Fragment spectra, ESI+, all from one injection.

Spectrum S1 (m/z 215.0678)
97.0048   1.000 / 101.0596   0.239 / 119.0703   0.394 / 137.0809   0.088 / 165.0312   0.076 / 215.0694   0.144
Tentative composition C6H16O6P+. It comes off at 144 s.
Fragment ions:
- 97.0048: CH6O3P+ (loss of C5H10O3)
- 101.0596: C5H9O2+ (loss of CH7O4P)
- 119.0703: C5H11O3+ (loss of CH5O3P)
- 165.0312: C5H10O4P+ (loss of CH6O2)
- 215.0694: precursor

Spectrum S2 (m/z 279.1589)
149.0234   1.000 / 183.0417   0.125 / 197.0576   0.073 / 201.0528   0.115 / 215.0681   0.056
C16H23O4+; most likely C16H22O4 as [M+H]+. No structure assigned. It comes off at 145 s.
Fragment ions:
- 149.0234: C8H5O3+ (loss of C8H18O)
Chance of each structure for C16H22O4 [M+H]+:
- 0.09 Diisobutyl phthalate, CC(C)COC(=O)c1ccccc1C(=O)OCC(C)C
- 0.07 Octyl hydrogen phthalate, CCCCCCCCOC(=O)c1ccccc1C(=O)O
- 0.06 Dibutyl phthalate, CCCCOC(=O)c1ccccc1C(=O)OCCCC
- 0.04 2-Methyl butyl propyl phthalate, CCCOC(=O)c1ccccc1C(=O)OCC(C)CC
- 0.74 other

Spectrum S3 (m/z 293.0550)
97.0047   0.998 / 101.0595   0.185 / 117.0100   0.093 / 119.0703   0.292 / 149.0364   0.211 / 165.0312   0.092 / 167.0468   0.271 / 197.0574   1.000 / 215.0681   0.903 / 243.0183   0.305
Likely inorganic or metal-containing ion. A better scan would help confirm this. It comes off at 150 s.

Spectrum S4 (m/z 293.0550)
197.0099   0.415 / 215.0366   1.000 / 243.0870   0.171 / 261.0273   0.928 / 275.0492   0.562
Likely inorganic or metal-containing ion. A better scan would help confirm this. It comes off at 150 s.

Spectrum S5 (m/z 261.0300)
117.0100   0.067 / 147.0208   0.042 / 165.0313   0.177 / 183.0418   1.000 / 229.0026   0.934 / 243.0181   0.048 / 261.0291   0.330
Likely metal adduct ion. It comes off at 151 s.

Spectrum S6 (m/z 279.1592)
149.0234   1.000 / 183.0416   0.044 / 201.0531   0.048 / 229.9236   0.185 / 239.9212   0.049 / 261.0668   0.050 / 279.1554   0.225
C16H23O4+; most likely C16H22O4 as [M+H]+. No structure assigned. Class: Benzene and substituted derivatives. A better scan would help confirm this. It comes off at 154 s.
Fragment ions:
- 149.0234: C8H5O3+ (loss of C8H18O)
Chance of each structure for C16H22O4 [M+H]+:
- 0.14 Diisobutyl phthalate, CC(C)COC(=O)c1ccccc1C(=O)OCC(C)C
- 0.05 Octyl hydrogen phthalate, CCCCCCCCOC(=O)c1ccccc1C(=O)O
- 0.05 Dibutyl phthalate, CCCCOC(=O)c1ccccc1C(=O)OCCCC
- 0.76 other

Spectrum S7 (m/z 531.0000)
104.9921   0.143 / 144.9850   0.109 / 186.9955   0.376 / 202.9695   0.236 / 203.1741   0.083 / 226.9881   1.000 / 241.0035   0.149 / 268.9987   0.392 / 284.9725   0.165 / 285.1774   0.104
Likely inorganic or metal-containing ion. A better scan would help confirm this. It comes off at 163 s.

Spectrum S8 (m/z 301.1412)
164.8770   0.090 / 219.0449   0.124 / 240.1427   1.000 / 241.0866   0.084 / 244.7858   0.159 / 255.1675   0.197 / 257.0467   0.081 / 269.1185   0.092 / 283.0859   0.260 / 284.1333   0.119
Tentative composition C16H22NaO4+. A better scan would help confirm this. Some main peaks are unassigned, so the spectrum may be mixed. It comes off at 168 s.

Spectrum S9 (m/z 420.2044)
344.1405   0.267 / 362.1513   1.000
Candidate ion formulas, none certain: C22H31ClN3O3+, score 0.19. It comes off at 173 s.

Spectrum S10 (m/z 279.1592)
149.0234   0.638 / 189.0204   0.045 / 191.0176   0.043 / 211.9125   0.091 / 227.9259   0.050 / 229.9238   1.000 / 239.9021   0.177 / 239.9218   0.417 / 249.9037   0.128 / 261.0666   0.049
Tentative composition C16H23O4+. Some main peaks are unassigned, so the spectrum may be mixed. It comes off at 178 s.

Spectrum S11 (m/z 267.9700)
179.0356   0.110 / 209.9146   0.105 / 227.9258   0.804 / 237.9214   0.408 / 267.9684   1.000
Likely inorganic or metal-containing ion. It comes off at 183 s.

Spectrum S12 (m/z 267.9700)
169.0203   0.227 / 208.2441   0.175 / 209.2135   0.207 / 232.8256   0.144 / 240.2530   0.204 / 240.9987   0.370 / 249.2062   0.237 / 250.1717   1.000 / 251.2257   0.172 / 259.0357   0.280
Likely inorganic or metal-containing ion. A better scan would help confirm this. It comes off at 184 s.

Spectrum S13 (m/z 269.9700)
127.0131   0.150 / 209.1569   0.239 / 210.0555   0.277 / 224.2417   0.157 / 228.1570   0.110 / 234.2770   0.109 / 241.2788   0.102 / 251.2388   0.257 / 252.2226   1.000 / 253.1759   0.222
Likely inorganic or metal-containing ion. A better scan would help confirm this. It comes off at 185 s.

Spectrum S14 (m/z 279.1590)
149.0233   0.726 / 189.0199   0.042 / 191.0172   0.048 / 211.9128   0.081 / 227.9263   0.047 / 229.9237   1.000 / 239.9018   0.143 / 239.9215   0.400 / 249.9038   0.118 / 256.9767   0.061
Tentative composition C16H23O4+. Some main peaks are unassigned, so the spectrum may be mixed. It comes off at 188 s.

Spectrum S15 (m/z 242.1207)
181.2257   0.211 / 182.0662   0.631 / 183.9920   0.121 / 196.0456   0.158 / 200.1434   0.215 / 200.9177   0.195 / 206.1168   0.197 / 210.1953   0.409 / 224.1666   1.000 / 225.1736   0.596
Tentative composition C12H20NO2S+. A better scan would help confirm this. Some main peaks are unassigned, so the spectrum may be mixed. It comes off at 193 s.

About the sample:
Sample origin: Homo sapiens
Instrument: LTQ Velos ETD
Study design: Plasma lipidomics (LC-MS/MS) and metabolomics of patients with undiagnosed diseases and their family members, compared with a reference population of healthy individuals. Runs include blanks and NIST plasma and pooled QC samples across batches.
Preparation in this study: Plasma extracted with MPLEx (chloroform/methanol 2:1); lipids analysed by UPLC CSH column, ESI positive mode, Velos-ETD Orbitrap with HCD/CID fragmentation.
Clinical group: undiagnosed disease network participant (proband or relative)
Method: LC-MS/MS lipidomics, positive mode
Material: blood plasma
Project: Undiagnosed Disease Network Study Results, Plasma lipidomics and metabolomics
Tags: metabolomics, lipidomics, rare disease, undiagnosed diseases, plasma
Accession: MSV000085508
